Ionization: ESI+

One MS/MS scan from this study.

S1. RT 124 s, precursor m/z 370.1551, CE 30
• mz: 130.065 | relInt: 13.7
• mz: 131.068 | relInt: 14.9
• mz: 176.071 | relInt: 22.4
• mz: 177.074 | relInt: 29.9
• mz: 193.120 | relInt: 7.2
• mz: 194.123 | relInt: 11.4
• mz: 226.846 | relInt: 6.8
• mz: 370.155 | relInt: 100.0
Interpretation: Mass differences fit C6H8O6 to 194.123. Fragments with one fitting formula: 130.065 C9H8N+. Commonly read as 130.065 (indole methylene), though other structures fit.
